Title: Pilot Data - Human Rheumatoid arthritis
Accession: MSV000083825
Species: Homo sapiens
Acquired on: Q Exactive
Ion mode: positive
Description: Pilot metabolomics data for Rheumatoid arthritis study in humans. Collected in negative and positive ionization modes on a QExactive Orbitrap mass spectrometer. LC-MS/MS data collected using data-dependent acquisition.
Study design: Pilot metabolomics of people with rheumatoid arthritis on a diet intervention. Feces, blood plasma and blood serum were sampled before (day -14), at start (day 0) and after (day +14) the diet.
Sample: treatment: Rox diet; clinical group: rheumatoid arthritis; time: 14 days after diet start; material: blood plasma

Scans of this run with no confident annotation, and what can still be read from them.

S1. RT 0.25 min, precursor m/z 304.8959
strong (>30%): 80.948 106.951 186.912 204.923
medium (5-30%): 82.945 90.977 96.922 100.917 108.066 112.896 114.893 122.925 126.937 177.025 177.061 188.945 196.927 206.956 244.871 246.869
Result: Reads as inorganic or metal-containing ion. Estimated probability 0.80.

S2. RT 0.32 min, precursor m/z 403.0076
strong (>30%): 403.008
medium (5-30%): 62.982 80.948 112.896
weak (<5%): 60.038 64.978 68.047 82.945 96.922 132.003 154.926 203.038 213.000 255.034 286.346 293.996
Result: Reads as inorganic or metal-containing ion. This scan alone may not settle the call. Estimated probability 0.78.

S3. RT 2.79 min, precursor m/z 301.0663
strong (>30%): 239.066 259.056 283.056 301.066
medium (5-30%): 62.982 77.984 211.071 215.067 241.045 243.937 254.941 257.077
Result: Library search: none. Ranked ion formulas (unconfirmed): C11H13N2O8+ 0.83; C13H18O4PS+ 0.11. The first would be C11H12N2O8 as [M+H]+. Under C11H13N2O8+: main product ions: 283.056 C11H11N2O7+, 259.056 C9H11N2O7+, 257.077 C10H13N2O6+, 241.045 C9H9N2O6+, 239.066 C10H11N2O5+, 215.067 C8H11N2O5+, 211.071 C9H11N2O4+. Precursor loses H2O to 283.056, C2H2O to 259.056, CO2 to 257.077, C2H4O2 to 241.045.

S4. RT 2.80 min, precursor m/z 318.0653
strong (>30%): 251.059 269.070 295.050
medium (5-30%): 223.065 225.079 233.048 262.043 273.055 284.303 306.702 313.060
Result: Reads as metal adduct ion. Estimated probability 0.72.

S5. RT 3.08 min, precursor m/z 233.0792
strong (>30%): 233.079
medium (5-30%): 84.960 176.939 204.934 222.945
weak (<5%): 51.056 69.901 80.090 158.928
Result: Reads as inorganic or metal-containing ion. Estimated probability 0.80.

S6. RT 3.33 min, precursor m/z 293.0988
strong (>30%): 132.066 [C5H10NO3+] 160.061 [C6H10NO4+]
medium (5-30%): 86.060 [C4H8NO+] 293.099 [precursor]
weak (<5%): 88.040 [C3H6NO2+]
Result: Likely EDTA, O=C(O)CN(CCN(CC(=O)O)CC(=O)O)CC(=O)O (C10H16N2O8, [M+H]+). Likely class: Carboxylic acids and derivatives. Estimated probability 0.90.
Possible structures for C10H16N2O8 [M+H]+ (probability): EDTA, O=C(O)CN(CCN(CC(=O)O)CC(=O)O)CC(=O)O, p=0.90; none of these, p=0.10

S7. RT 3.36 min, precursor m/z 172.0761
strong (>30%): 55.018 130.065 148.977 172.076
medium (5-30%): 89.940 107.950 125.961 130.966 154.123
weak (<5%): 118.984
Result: [M+H-H2O]+ of C11H11NO2; best candidate, uncertain: Indole-3-propionic acid, O=C(O)CCc1c[nH]c2ccccc12.

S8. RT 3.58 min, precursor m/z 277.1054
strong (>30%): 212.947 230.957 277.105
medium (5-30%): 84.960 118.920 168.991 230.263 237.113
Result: Reads as inorganic or metal-containing ion. Estimated probability 0.80.

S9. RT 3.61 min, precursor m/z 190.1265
strong (>30%): 190.126 [precursor]
medium (5-30%): 57.070 [C4H9+] 78.001 [CH4NOS+] 134.064 [C5H12NOS+ (loss of C4H8)]
weak (<5%): 59.991 [CH2NS+] 86.097 [C5H12N+] 88.969 111.001 114.894 144.049 148.079 [C6H14NOS+ (loss of C3H6)] 149.023
Result: C9H20NOS+; most likely C9H19NOS as [M+H]+. No structure assigned. Estimated probability 0.87.

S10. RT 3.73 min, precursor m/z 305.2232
strong (>30%): 305.222 [precursor]
medium (5-30%): 90.977 128.143 [C8H18N+] 133.067 154.153 259.217 [C17H27N2+ (loss of CH2O2)] 292.238
weak (<5%): 74.897 85.058 133.881
Result: Ion formula probably C18H29N2O2+. Estimated probability 0.72.

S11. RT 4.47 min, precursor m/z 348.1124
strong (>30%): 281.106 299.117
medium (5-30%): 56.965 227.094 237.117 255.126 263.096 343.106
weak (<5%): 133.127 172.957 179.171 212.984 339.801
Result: Reads as metal adduct ion. Estimated probability 0.60.

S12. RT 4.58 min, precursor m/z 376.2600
strong (>30%): 376.260 [precursor]
medium (5-30%): 57.070 [C4H9+] 292.203 293.186 [C16H25N2O3+ (loss of C5H9N)] 302.186 [C17H24N3O2+ (loss of C4H10O)]
weak (<5%): 61.985 204.878 212.994 292.354 356.820
Result: Likely CC(C)(C)C(=O)Nc1cc(NC(=O)C(C)(C)C)cc(NC(=O)C(C)(C)C)c1 (C21H33N3O3, [M+H]+). Estimated probability 0.71.
Possible structures for C21H33N3O3 [M+H]+ (probability): CC(C)(C)C(=O)Nc1cc(NC(=O)C(C)(C)C)cc(NC(=O)C(C)(C)C)c1, p=0.71; none of these, p=0.29

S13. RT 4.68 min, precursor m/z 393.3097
strong (>30%): 126.053 [C4H9NNaO2+] 290.246 [C17H33NNaO+] 335.304 [C19H40N2NaO+ (loss of C2H2O2)] 393.309 [precursor]
medium (5-30%): 268.264 [C17H34NO+]
weak (<5%): 64.978 98.918
Result: [M+Na]+ of C21H42N2O3; probably Myristamidopropyl betaine, CCCCCCCCCCCCCC(=O)NCCC[N+](C)(C)CC(=O)[O-] or a near isomer. Estimated probability 0.74.
Possible structures for C21H42N2O3 [M+Na]+ (probability): Myristamidopropyl betaine, CCCCCCCCCCCCCC(=O)NCCC[N+](C)(C)CC(=O)[O-], p=0.74; none of these, p=0.26

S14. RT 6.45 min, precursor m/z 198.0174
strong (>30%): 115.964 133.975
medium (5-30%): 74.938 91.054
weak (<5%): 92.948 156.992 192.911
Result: Reads as inorganic or metal-containing ion. Estimated probability 0.80.

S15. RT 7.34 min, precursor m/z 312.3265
strong (>30%): 312.327 [precursor]
medium (5-30%): 88.076 [C4H10NO+] 157.914 287.017
weak (<5%): 55.019 [C3H3O+] 77.054
Result: C20H42NO+; most likely C20H41NO as [M+H]+. No structure assigned. Estimated probability 0.73.
Possible structures for C20H41NO [M+H]+ (probability): 4-hexadecylmorpholine, CCCCCCCCCCCCCCCCN1CCOCC1, p=0.11; none of these, p=0.89

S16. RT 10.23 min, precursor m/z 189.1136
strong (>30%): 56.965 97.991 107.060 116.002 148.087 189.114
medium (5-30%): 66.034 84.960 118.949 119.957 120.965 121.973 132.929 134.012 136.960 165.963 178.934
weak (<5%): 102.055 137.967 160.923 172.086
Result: Ion formula C10H13N4+; adduct and structure open. This scan alone may not settle the call. Some main peaks are unassigned, so the spectrum may be mixed.

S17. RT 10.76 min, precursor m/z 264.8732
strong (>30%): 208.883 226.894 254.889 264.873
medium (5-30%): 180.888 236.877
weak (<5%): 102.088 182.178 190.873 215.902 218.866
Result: Reads as inorganic or metal-containing ion. Estimated probability 0.80.
